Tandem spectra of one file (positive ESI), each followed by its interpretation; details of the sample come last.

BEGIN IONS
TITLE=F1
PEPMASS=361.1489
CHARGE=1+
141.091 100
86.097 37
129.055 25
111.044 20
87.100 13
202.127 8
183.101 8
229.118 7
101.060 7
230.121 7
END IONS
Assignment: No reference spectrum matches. No formula scored well. By mass alone: 101.060 C5H9O2+, 86.097 C5H12N+. Possible markers: 86.097 (leucine or isoleucine immonium). Observed at 6.4 min.

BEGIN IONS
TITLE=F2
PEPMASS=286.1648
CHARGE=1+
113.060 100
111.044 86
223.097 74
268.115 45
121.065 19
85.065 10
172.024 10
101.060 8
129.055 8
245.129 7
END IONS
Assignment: Ion C14H24NO5+, likely [M+NH4]+ of C14H20O5; structure open. Observed at 6.8 min.
Peaks: 85.065 C5H9O+; 101.060 C5H9O2+ loss of C9H15NO3; 111.044 C6H7O2+ loss of C8H17NO3; 113.060 C6H9O2+ loss of C8H15NO3; 121.065 C8H9O+ loss of C6H15NO4; 129.055 C6H9O3+ loss of C8H15NO2; 172.024 C6H6NO5+ loss of C8H18; 223.097 C12H15O4+ loss of C2H9NO

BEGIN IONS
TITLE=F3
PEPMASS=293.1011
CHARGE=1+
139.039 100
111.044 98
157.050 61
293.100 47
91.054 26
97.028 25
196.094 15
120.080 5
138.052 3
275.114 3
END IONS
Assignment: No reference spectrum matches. Formula candidates: C15H17O6+, score 0.74. The first would be C15H16O6 as [M+H]+. Under C15H17O6+: main product ions: 157.050 C7H9O4+, 139.039 C7H7O3+, 111.044 C6H7O2+, 97.028 C5H5O2+, 91.054 C7H7+. Observed at 7.1 min.

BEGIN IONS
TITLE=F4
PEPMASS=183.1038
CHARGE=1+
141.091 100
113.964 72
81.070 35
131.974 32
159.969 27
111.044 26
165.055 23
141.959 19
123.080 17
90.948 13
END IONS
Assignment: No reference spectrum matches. No formula scored well. Observed at 6.9 min.

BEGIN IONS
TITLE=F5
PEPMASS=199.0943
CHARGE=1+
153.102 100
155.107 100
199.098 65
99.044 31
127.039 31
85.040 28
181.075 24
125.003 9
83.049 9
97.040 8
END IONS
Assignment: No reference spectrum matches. No formula scored well. Observed at 6.6 min.

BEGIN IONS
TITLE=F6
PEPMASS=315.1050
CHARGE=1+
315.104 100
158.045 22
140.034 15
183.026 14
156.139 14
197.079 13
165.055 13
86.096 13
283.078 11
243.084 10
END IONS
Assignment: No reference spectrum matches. No formula scored well. Neutral losses: CH4O to 283.078. By mass alone: 140.034 C6H6NO3+, 86.096 C5H12N+. Possible markers: 86.096 (leucine or isoleucine immonium). Observed at 6.8 min.

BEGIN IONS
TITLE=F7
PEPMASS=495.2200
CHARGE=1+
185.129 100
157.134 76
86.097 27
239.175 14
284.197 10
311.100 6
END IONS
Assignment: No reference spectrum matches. Formula candidates: C20H35N2O12+, score 0.14; C21H31N6O8+, score 0.08. By mass alone: 157.134 C8H17N2O+, 86.097 C5H12N+. Possible markers: 86.097 (leucine or isoleucine immonium). Observed at 6.7 min.

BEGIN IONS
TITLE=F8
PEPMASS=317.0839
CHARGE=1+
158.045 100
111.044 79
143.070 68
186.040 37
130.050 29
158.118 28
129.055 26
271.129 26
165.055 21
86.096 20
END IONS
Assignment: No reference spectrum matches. No formula scored well. By mass alone: 143.070 C7H11O3+, 130.050 C5H8NO3+, 86.096 C5H12N+. Possible markers: 86.096 (leucine or isoleucine immonium). Observed at 6.1 min.

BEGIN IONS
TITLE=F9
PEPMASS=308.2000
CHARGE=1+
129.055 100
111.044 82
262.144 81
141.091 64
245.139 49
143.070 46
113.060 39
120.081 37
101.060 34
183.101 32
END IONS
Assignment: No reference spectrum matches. No formula scored well. By mass alone: 120.081 C8H10N+, 101.060 C5H9O2+. Possible markers: 120.081 (phenylalanine immonium). Observed at 6.3 min.

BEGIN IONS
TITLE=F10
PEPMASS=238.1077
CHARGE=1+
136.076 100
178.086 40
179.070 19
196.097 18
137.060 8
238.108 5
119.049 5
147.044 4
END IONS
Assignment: [M+H]+ of C12H15NO4; best candidate, uncertain: methyl (2S)-2-acetamido-3-(4-hydroxyphenyl)propanoate, COC(=O)C(Cc1ccc(O)cc1)NC(C)=O. Class: Carboxylic acids and derivatives. Observed at 6.2 min.
Peaks: 119.049 C8H7O+ loss of C4H9NO3; 136.076 C8H10NO+ loss of C4H6O3; 137.060 C8H9O2+ loss of C4H7NO2; 178.086 C10H12NO2+ loss of C2H4O2; 179.070 C10H11O3+ loss of C2H5NO; 196.097 C10H14NO3+ loss of C2H2O; 238.108 C12H16NO4+ precursor
Possible structures for C12H15NO4 [M+H]+ (probability): 0.64 methyl (2S)-2-acetamido-3-(4-hydroxyphenyl)propanoate, COC(=O)C(Cc1ccc(O)cc1)NC(C)=O; 0.36 none of these

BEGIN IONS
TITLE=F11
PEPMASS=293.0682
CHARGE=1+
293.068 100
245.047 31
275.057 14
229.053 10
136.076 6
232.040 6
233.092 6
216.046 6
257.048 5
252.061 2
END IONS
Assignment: Ion C14H14ClN2O3+, likely [M+H]+ of C14H13ClN2O3; structure open. Observed at 6.5 min.
Peaks: 136.076 C8H10NO+ loss of C6H4ClNO2; 216.046 C12H9ClN2+•; 229.053 C13H10ClN2+ loss of CH2O2 + H2O; 232.040 C12H9ClN2O+•; 233.092 C12H13N2O3+ loss of C2HCl; 245.047 C13H10ClN2O+ loss of CH4O2; 257.048 C14H10ClN2O+ loss of 2 H2O; 275.057 C14H12ClN2O2+ loss of H2O; 293.068 C14H14ClN2O3+ precursor

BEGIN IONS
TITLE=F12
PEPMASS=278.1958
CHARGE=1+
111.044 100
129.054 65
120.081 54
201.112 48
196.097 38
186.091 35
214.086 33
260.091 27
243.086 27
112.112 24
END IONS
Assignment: Tentative composition C13H28NO5+. Observed at 6.4 min.
Peaks: 111.044 C6H7O2+ loss of C7H21NO3; 112.112 C7H14N+ loss of C6H14O5; 120.081 C8H10N+ loss of C5H18O5; 129.054 C6H9O3+ loss of C7H19NO2; 201.112 C10H17O4+ loss of C3H11NO
Possible structures for C13H24O5 [M+NH4]+ (probability): 0.14 6-(7-hydroxyheptoxy)-6-oxohexanoic acid, O=C(O)CCCCC(=O)OCCCCCCCO; 0.03 6-(6-hydroxyheptoxy)-6-oxohexanoic acid, CC(O)CCCCCOC(=O)CCCCC(=O)O; 0.83 none of these

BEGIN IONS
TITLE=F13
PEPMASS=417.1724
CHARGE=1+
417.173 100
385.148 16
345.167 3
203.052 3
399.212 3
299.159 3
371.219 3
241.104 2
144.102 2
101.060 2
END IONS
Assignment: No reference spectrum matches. No formula scored well. By mass alone: 144.102 C7H14NO2+, 101.060 C5H9O2+. Observed at 6.2 min.

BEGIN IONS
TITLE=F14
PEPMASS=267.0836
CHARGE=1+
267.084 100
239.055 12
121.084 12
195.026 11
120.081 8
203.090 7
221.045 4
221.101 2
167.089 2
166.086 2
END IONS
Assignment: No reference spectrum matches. No formula scored well. By mass alone: 120.081 C8H10N+. Possible markers: 120.081 (phenylalanine immonium). Observed at 6.7 min.

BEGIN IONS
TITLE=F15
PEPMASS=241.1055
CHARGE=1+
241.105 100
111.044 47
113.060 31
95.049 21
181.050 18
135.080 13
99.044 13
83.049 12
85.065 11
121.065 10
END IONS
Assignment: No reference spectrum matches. No formula scored well. By mass alone: 121.065 C8H9O+, 111.044 C6H7O2+, 99.044 C5H7O2+, 85.065 C5H9O+. Observed at 7.5 min.

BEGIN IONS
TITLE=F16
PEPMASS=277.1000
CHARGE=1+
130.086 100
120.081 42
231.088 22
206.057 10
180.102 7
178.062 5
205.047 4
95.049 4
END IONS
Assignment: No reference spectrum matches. Formula candidates: C14H17N2O2S+, score 0.31. By mass alone: 120.081 C8H10N+. Possible markers: 120.081 (phenylalanine immonium). Observed at 6.9 min.

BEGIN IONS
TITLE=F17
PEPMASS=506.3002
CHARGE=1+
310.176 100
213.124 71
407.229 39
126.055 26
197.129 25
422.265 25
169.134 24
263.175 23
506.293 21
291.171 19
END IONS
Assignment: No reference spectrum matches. No formula scored well. By mass alone: 169.134 C9H17N2O+. Observed at 6.8 min.

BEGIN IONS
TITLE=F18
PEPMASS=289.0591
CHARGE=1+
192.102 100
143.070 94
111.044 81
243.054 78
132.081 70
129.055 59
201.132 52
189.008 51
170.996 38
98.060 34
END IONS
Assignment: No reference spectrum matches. Formula candidates: C11H14ClN2O5+, score 0.18. Neutral losses: CH2O2 to 243.054. By mass alone: 132.081 C9H10N+. Observed at 7.3 min.

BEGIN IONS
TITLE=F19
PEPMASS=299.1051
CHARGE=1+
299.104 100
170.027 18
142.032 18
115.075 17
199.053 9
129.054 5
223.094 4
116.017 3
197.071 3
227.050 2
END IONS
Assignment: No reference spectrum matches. Formula candidates: C13H19N2O4S+, score 0.17. Observed at 6.5 min.

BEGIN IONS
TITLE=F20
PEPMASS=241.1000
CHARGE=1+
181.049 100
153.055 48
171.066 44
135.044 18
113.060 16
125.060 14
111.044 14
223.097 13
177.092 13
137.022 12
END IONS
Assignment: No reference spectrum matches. No formula scored well. By mass alone: 125.060 C7H9O2+, 113.060 C6H9O2+, 111.044 C6H7O2+. Observed at 6.5 min.

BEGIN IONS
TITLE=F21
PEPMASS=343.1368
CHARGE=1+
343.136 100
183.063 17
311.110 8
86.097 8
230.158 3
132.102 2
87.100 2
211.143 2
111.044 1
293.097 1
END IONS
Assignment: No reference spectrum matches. No formula scored well. Neutral losses: CH4O to 311.110. By mass alone: 86.097 C5H12N+. Possible markers: 86.097 (leucine or isoleucine immonium). Observed at 6.9 min.

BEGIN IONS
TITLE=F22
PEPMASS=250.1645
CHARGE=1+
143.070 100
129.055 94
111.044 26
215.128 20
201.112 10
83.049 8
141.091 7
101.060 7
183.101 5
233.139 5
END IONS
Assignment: Ion C11H24NO5+, likely [M+NH4]+ of C11H20O5; structure open. Observed at 7.5 min.
Peaks: 83.049 C5H7O+ loss of C6H17NO4; 101.060 C5H9O2+ loss of C6H15NO3; 111.044 C6H7O2+ loss of C5H17NO3; 129.055 C6H9O3+ loss of C5H15NO2; 141.091 C8H13O2+ loss of C3H11NO3; 183.101 C10H15O3+ loss of CH9NO2; 201.112 C10H17O4+ loss of CH7NO; 215.128 C11H19O4+ loss of H2O + NH3; 233.139 C11H21O5+ loss of NH3
Possible structures for C11H20O5 [M+NH4]+ (probability): 0.11 7-(4-hydroxybutoxy)-7-oxoheptanoic acid, O=C(O)CCCCCC(=O)OCCCCO; 0.08 6-O-(4-hydroxybutyl) 1-O-methyl hexanedioate, COC(=O)CCCCC(=O)OCCCCO; 0.81 none of these

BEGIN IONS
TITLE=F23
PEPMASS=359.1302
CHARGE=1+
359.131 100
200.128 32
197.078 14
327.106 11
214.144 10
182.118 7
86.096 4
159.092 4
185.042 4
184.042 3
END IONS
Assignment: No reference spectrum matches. Formula candidates: C12H27N2O6S2+, score 0.11. Neutral losses: C6H10O5 to 197.078. By mass alone: 159.092 C10H11N2+, 86.096 C5H12N+. Observed at 6.2 min.

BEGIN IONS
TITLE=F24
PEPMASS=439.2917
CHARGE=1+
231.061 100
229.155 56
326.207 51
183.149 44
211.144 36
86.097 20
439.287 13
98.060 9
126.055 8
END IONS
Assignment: Ion C22H39N4O5+, likely [M+H]+ of C22H38N4O5; structure open. Observed at 7.2 min.
Peaks: 86.097 C5H12N+; 98.060 C5H8NO+; 126.055 C6H8NO2+; 183.149 C10H19N2O+; 211.144 C11H19N2O2+; 229.155 C11H21N2O3+; 326.207 C16H28N3O4+ loss of C6H11NO; 439.287 C22H39N4O5+ precursor
Possible structures for C22H38N4O5 [M+H]+ (probability): 0.12 CC(C)CC(N)C(=O)N1CCCC1C(=O)N1CCCC1C(=O)NC(CC(C)C)C(=O)O; 0.07 CCC(C)C(NC(=O)C1CCCN1C(=O)C1CCCN1C(=O)C(N)CC(C)C)C(=O)O (in silico); 0.04 CCC(C)C(N)C(=O)N1CCCC1C(=O)N1CCCC1C(=O)NC(C(=O)O)C(C)CC (in silico); 0.77 none of these

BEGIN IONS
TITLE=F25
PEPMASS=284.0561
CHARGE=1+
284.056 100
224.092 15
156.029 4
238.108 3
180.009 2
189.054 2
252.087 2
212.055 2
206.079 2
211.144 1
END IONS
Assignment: Reads as calcium adduct ion (CaC8H19NO5Cl+). Observed at 6.4 min.

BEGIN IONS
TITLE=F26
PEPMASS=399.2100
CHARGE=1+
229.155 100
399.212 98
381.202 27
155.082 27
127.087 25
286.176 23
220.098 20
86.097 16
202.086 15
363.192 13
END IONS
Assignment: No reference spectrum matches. Formula candidates: C17H32N2NaO7+, score 0.59; C15H27N8O5+, score 0.14. The first would be C17H32N2O7 as [M+Na]+. Under C17H32N2NaO7+: peaks explained: 229.155 C11H21N2O3+, 202.086 C12H12NO2+, 155.082 C7H11N2O2+, 127.087 C6H11N2O+, 86.097 C5H12N+. Observed at 6.9 min.

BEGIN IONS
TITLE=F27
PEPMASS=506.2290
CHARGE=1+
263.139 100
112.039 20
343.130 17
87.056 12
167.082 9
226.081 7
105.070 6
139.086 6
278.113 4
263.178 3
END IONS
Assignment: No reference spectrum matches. Formula candidates: C28H32N3O6+, score 0.56. The first would be C28H31N3O6 as [M+H]+. Under C28H32N3O6+: assigned ions: 343.130 C18H19N2O5+, 263.139 C14H19N2O3+, 226.081 C9H12N3O4+, 167.082 C8H11N2O2+, 139.086 C7H11N2O+, 112.039 C5H6NO2+, 105.070 C8H9+, 87.056 C3H7N2O+. Observed at 7.1 min.

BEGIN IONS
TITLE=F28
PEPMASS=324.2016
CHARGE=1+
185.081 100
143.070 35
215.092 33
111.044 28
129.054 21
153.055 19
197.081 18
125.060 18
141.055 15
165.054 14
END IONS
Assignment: Tentative composition C14H30NO7+. The call may need more than this one scan. Some main peaks are unassigned, so the spectrum may be mixed. Observed at 6.8 min.

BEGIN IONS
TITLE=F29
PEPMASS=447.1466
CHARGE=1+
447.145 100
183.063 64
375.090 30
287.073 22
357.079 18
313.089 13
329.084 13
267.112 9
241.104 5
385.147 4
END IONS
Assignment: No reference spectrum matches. No formula scored well. Observed at 6.7 min.

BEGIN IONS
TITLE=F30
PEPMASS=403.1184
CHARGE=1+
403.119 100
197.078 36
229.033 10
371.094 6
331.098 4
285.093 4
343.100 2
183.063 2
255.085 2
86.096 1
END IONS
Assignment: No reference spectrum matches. No formula scored well. Neutral losses: CH4O to 371.094. Observed at 6.8 min.

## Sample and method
Organism or sample type: Serratia plymuthica
Instrument: Q-Exactive
Preparation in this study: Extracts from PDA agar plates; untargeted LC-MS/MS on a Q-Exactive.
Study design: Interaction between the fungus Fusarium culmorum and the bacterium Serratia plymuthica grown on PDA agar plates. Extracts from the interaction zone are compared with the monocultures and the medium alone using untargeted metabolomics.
Medium: PDA agar
Treatment: monoculture
Data set: Fusarium - Serratia Interaction
